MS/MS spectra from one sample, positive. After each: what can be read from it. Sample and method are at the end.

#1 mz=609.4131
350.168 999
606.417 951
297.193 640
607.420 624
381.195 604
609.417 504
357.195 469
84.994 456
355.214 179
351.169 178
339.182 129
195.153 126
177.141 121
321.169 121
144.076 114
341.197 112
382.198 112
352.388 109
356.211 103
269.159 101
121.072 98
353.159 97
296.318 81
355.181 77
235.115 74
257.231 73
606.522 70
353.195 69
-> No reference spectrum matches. No confident formula. Small ions: 144.076 C5H10N3O2+. tR 574 s.

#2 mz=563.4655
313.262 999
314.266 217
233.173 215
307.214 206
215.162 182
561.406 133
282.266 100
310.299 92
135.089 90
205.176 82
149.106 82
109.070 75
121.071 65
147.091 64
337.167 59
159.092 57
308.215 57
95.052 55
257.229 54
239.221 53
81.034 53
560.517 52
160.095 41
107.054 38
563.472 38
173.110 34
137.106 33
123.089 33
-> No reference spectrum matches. Tentative formulas, best first: C30H63N2O7+ (score 0.27, explains 42%). Small ions: 159.092 C10H11N2+, 147.091 C9H11N2+. tR 575 s.

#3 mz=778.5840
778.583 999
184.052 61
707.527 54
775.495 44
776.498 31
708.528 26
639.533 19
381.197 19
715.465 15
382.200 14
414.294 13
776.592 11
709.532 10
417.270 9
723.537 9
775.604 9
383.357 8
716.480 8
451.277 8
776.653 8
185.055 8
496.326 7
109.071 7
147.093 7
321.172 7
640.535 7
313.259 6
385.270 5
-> Tentative composition C43H81NNaO9+. This ion alone may not settle the call. tR 593 s.

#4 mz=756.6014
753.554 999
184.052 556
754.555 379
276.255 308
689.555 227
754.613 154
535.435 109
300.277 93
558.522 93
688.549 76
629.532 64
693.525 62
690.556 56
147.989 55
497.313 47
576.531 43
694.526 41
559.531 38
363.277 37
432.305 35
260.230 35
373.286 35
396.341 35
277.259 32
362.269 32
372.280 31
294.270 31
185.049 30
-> Tentative composition C43H82NO9+. A better scan would help confirm this. Much of the strong signal is not assigned to this ion. tR 595 s.

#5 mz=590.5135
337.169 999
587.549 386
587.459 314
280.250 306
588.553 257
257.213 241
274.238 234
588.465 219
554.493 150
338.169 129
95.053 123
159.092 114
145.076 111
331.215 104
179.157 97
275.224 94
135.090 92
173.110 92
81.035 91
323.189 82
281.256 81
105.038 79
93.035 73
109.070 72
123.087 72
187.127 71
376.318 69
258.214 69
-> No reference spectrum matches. No confident formula. Small ions: 159.092 C10H11N2+, 145.076 C9H9N2+. tR 605 s.

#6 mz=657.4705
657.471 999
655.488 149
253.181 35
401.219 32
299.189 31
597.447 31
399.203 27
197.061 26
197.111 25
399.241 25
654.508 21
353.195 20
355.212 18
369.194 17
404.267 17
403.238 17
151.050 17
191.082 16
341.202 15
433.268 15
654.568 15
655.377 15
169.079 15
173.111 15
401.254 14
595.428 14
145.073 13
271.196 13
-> Tentative composition C38H66NaO7+. A better scan would help confirm this. tR 605 s.

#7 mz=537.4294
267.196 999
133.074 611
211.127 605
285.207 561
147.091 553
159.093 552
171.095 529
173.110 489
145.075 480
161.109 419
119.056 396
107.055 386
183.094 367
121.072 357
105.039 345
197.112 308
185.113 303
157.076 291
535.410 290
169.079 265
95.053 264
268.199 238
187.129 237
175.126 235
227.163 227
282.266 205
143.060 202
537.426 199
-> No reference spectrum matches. No confident formula. Small ions: 157.076 C10H9N2+, 143.060 C9H7N2+. tR 608 s.

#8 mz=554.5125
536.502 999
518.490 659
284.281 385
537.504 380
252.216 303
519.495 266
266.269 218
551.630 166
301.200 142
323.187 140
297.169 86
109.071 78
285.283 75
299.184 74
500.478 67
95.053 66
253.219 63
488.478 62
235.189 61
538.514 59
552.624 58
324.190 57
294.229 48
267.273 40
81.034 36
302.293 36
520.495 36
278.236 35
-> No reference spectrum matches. No confident formula. Mass differences fit H2O to 536.502, 2 H2O to 518.490. tR 611 s.

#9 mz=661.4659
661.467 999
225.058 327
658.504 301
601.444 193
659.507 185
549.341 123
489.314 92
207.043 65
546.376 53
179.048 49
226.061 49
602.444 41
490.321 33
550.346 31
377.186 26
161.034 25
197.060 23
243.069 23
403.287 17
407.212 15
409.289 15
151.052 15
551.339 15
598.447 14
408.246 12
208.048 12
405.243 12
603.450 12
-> Tentative composition C37H66NaO8+. tR 614 s.

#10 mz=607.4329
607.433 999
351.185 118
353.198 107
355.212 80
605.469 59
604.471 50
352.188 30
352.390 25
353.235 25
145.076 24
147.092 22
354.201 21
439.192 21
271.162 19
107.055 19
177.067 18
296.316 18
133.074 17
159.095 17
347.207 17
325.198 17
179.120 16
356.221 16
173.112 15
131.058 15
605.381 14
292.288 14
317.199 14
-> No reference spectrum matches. No confident formula. Small ions: 147.092 C9H11N2+, 145.076 C9H9N2+. tR 620 s.

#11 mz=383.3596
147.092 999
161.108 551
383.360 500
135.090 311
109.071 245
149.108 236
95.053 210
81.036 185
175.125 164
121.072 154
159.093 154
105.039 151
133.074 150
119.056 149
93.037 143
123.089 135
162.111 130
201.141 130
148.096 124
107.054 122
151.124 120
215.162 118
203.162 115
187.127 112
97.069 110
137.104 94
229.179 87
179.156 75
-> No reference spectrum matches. No confident formula. Small ions: 149.108 C9H13N2+, 147.092 C9H11N2+. tR 629 s.

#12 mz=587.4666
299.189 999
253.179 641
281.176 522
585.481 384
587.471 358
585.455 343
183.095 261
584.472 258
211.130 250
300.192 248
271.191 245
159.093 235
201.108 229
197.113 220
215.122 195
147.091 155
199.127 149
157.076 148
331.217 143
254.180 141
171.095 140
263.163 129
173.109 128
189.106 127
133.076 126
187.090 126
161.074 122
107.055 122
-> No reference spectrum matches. No confident formula. Small ions: 157.076 C10H9N2+, 147.091 C9H11N2+, 133.076 C8H9N2+. tR 631 s.

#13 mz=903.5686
903.568 999 C55H75N4O7+ precursor
625.266 976 C35H37N4O7+
626.270 379
538.254 325 C29H36N3O7+
565.243 287 C33H33N4O5+
885.557 264
607.254 182 C35H35N4O6+
886.560 181 C55H74N4O6+•
537.246 175 C29H35N3O7+•
539.259 121
503.241 119
581.275 112 C34H37N4O5+
566.248 111
624.257 98 C35H36N4O7+•
627.273 80
608.257 75
521.252 55 C31H37O7+
887.563 52
606.244 48
582.278 42
504.246 34
799.559 30
567.249 28
522.255 26
628.269 19
547.234 17
609.258 16
540.258 15
-> Tentatively C=Cc1c(C)c2cc3nc(c4c5nc(cc6[nH]c(cc1[nH]2)c(C)c6CC)C(C)=C5C(=O)OC4(O)C(=O)OC)C(CCC(=O)OCC=C(C)CCCC(C)CCCC(C)CCCC(C)C)C3C or a related isomer (C55H74N4O7, [M+H]+). A better scan would help confirm this. (p = 0.56). tR 637 s.
Structure candidates for C55H74N4O7 [M+H]+, most likely first: C=Cc1c(C)c2cc3nc(c4c5nc(cc6[nH]c(cc1[nH]2)c(C)c6CC)C(C)=C5C(=O)OC4(O)C(=O)OC)C(CCC(=O)OCC=C(C)CCCC(C)CCCC(C)CCCC(C)C)C3C, p=56%; none of these, p=44%

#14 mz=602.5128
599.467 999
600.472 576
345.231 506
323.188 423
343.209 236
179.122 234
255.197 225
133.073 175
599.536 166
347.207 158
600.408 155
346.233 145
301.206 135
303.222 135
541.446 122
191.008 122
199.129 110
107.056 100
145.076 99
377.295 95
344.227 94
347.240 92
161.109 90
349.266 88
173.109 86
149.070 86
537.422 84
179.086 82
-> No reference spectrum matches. No confident formula. Small ions: 145.076 C9H9N2+. tR 637 s.

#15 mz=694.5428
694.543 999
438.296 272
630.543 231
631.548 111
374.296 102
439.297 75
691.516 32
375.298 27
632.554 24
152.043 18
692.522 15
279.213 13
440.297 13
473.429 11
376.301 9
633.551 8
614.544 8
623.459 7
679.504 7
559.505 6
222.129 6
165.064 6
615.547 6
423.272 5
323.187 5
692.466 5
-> Likely inorganic or metal-containing ion. A better scan would help confirm this. (p = 0.75). tR 640 s.

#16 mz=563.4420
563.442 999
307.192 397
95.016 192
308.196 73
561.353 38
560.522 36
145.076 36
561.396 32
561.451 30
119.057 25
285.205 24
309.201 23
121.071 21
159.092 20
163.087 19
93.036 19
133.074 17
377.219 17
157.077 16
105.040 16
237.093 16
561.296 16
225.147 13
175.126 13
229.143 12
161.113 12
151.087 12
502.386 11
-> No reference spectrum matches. No confident formula. Small ions: 159.092 C10H11N2+, 145.076 C9H9N2+. tR 660 s.

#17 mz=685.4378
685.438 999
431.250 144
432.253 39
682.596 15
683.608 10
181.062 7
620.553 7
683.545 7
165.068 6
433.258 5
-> Tentatively Tris(2,4-di-tert-butylphenyl)phosphate, CC(C)(C)c1ccc(OP(=O)(Oc2ccc(C(C)(C)C)cc2C(C)(C)C)Oc2ccc(C(C)(C)C)cc2C(C)(C)C)c(C(C)(C)C)c1 or a related isomer (C42H63O4P, [M+Na]+). This ion alone may not settle the call. (p = 0.66). tR 666 s.

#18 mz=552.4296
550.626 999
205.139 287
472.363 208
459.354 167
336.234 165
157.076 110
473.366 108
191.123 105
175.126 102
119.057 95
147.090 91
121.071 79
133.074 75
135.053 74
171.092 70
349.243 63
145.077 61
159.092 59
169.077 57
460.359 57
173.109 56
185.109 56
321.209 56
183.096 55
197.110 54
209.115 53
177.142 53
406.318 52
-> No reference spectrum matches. No confident formula. Small ions: 171.092 C11H11N2+, 159.092 C10H11N2+, 157.076 C10H9N2+. tR 680 s.

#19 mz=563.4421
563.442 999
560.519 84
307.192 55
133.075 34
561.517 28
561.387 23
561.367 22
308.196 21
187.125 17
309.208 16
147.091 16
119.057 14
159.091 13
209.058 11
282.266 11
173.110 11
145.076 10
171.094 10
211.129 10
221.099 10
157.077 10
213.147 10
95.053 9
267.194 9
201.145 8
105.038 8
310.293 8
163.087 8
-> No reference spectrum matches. No confident formula. Small ions: 159.091 C10H11N2+, 145.076 C9H9N2+. tR 683 s.

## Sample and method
Source: Sarcophyton glaucum
Acquired on: maXis
Sample metadata: material: soft coral tissue, dried; extract: dichloromethane-methanol (1:1); genotype: clade F; latitude and longitude as deposited: 7.54 N, 134.47 E; method: C18 reverse phase, ESI positive, maXis
Project: Sarcophyton coral samples from Palau
Tags: coral
